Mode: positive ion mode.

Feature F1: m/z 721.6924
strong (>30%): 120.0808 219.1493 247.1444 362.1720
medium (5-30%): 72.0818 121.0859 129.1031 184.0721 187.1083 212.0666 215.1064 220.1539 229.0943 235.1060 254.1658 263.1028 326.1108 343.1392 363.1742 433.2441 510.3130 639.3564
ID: Low-mass fragments fit 129.1031 C6H13N2O+, 120.0808 C8H10N+. Often a marker: 120.0808 (phenylalanine immonium); isomers are possible. It comes off at 193 s.

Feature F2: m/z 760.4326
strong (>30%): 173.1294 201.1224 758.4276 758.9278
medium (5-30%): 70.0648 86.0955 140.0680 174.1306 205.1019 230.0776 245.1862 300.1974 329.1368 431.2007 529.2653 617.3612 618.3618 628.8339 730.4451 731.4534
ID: Low-mass fragments fit 173.1294 C8H17N2O2+, 70.0648 C4H8N+. It comes off at 258 s.

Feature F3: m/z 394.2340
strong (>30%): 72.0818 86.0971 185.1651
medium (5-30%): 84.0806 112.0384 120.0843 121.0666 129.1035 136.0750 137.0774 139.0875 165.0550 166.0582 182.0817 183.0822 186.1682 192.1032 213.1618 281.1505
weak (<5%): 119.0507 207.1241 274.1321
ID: [M+H]+ of C20H31N3O5; a weak lead is Leu-Val-Tyr, CC(C)CC(N)C(=O)NC(C(=O)NC(Cc1ccc(O)cc1)C(=O)O)C(C)C or something close to it. Class: Polypeptides. (p = 0.52). It comes off at 166 s.
Peak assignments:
281.1505 C14H21N2O4+ loss of C6H11NO
207.1241 C9H19O5+ loss of C11H13N3
192.1032 C11H14NO2+
185.1651 C10H21N2O+
182.0817 C9H12NO3+
165.0550 C9H9O3+
139.0875 C7H11N2O+
129.1035 C6H13N2O+
86.0971 C5H12N+
84.0806 C5H10N+
72.0818 C4H10N+
Structure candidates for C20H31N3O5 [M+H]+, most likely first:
Leu-Val-Tyr, CC(C)CC(N)C(=O)NC(C(=O)NC(Cc1ccc(O)cc1)C(=O)O)C(C)C 41%
Ile-Val-Tyr, CCC(C)C(N)C(=O)NC(C(=O)NC(Cc1ccc(O)cc1)C(=O)O)C(C)C 12%
other 47%

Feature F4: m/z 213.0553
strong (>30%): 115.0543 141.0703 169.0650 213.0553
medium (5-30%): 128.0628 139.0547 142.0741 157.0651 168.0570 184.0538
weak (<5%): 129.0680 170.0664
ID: Likely urolithin B, O=c1oc2cc(O)ccc2c2ccccc12 (C13H8O3, [M+H]+). Class: Coumarins and derivatives. (p = 0.84). It comes off at 271 s.
Peak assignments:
213.0553 C13H9O3+ (precursor)
169.0650 C12H9O+ loss of CO2
168.0570 C12H8O+•
157.0651 C11H9O+ loss of C2O2
141.0703 C11H9+ loss of C2O3
139.0547 C11H7+ loss of C2H2O3
128.0628 C10H8+•
115.0543 C9H7+ loss of C4H2O3
Structure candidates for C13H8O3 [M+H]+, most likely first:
urolithin B, O=c1oc2cc(O)ccc2c2ccccc12 84%
4-hydroxybenzo[c]chromen-6-one, O=c1oc2c(O)cccc2c2ccccc12 4%
other 12%

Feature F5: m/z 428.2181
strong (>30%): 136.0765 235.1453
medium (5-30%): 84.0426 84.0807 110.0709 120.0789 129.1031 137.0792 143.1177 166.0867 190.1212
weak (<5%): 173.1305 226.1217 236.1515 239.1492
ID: Likely formula C23H29N3O5 ([M+H]+, ion C23H30N3O5+). (p = 0.88). It comes off at 195 s.
Peak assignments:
235.1453 C13H19N2O2+ loss of C10H11NO3
166.0867 C9H12NO2+
143.1177 C7H15N2O+
136.0765 C8H10NO+
129.1031 C6H13N2O+
110.0709 C5H8N3+
84.0807 C5H10N+
Structure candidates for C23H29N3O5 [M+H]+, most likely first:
Tyr-Val-Phe, CC(C)C(NC(=O)C(N)Cc1ccc(O)cc1)C(=O)NC(Cc1ccccc1)C(=O)O 47%
Val-Tyr-Phe, CC(C)C(N)C(=O)NC(Cc1ccc(O)cc1)C(=O)NC(Cc1ccccc1)C(=O)O 7%
Tyr-Phe-Val, CC(C)C(NC(=O)C(Cc1ccccc1)NC(=O)C(N)Cc1ccc(O)cc1)C(=O)O 4%
other 42%

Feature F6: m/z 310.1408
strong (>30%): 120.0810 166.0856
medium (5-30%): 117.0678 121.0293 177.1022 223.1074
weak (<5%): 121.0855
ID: Likely Ser-Gly-Phe, NC(CO)C(=O)NCC(=O)NC(Cc1ccccc1)C(=O)O or a close isomer (C14H19N3O5, [M+H]+). (p = 0.75). It comes off at 60 s.
Peak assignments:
223.1074 C11H15N2O3+ loss of C3H5NO2
177.1022 C10H13N2O+ loss of C4H7NO4
121.0293 C7H5O2+ loss of C7H15N3O3
120.0810 C8H10N+ loss of C6H10N2O5
Structure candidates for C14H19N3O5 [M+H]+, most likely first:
Ser-Gly-Phe, NC(CO)C(=O)NCC(=O)NC(Cc1ccccc1)C(=O)O 75%
other 25%

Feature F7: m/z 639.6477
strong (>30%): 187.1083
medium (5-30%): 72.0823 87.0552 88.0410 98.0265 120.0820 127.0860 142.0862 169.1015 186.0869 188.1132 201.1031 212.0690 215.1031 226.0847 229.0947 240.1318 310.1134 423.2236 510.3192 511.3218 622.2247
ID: Low-mass fragments fit 169.1015 C13H13+, 87.0552 C3H7N2O+. It comes off at 173 s.

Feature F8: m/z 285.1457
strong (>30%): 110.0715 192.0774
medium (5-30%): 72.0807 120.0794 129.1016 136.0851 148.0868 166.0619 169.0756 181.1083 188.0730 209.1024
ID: Low-mass fragments fit 148.0868 C8H10N3+, 110.0715 C5H8N3+, 72.0807 C4H10N+. Often a marker: 110.0715 (histidine immonium); isomers are possible. It comes off at 155 s.

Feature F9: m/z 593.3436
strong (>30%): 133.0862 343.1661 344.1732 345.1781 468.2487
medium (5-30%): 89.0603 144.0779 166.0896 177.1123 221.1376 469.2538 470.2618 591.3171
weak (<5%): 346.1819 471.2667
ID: Low-mass fragments fit 133.0862 C6H13O3+, 89.0603 C4H9O2+. Often a marker: 133.0862 (polyethylene glycol unit), 89.0603 (polyethylene glycol unit); isomers are possible. It comes off at 245 s.

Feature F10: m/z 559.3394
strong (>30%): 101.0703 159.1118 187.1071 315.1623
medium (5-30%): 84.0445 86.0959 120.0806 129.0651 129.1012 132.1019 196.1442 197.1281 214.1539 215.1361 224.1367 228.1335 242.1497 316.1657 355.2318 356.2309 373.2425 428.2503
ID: Low-mass fragments fit 120.0806 C8H10N+, 84.0445 C4H6NO+. It comes off at 204 s.

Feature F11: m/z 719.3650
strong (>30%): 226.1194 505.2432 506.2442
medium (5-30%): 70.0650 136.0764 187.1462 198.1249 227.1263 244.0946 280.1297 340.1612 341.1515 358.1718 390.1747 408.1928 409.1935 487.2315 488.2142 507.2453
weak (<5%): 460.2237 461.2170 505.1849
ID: Low-mass fragments fit 136.0764 C8H10NO+, 70.0650 C4H8N+. It comes off at 185 s.

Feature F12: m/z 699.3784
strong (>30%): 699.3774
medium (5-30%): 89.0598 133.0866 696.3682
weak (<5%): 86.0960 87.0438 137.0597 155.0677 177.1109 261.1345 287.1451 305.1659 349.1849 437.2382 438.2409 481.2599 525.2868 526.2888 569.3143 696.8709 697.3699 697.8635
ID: Low-mass fragments fit 133.0866 C6H13O3+, 89.0598 C4H9O2+, 87.0438 C4H7O2+. Often a marker: 133.0866 (polyethylene glycol unit), 89.0598 (polyethylene glycol unit); isomers are possible. It comes off at 239 s.

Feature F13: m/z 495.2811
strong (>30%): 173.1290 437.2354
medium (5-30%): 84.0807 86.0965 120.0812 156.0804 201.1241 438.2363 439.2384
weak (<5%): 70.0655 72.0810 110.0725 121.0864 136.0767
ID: Low-mass fragments fit 173.1290 C8H17N2O2+, 120.0812 C8H10N+, 86.0965 C5H12N+, 84.0807 C5H10N+. Often a marker: 86.0965 (leucine or isoleucine immonium); isomers are possible. It comes off at 187 s.

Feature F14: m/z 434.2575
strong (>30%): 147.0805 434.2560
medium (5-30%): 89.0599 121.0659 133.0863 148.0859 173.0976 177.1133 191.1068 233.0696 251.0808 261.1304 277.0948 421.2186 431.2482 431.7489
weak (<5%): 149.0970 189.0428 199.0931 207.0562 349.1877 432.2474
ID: Low-mass fragments fit 149.0970 C10H13O+, 133.0863 C6H13O3+, 89.0599 C4H9O2+. Often a marker: 133.0863 (polyethylene glycol unit), 89.0599 (polyethylene glycol unit); isomers are possible. It comes off at 370 s.

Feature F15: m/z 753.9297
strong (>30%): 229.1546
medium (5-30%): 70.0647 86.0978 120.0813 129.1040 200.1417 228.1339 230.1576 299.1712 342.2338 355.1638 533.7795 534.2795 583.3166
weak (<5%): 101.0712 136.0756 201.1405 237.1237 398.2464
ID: Low-mass fragments fit 120.0813 C8H10N+, 70.0647 C4H8N+. It comes off at 221 s.

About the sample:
Sample origin: Homo sapiens
MS platform: maXis
Preparation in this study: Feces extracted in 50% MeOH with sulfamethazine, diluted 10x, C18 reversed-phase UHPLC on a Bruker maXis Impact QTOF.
Sample: material: feces; treatment: no buffer; method: C18 RP-UHPLC, Bruker maXis Impact; clinical group: HIV infection with opioid and methamphetamine addiction; extract: 50% methanol
Data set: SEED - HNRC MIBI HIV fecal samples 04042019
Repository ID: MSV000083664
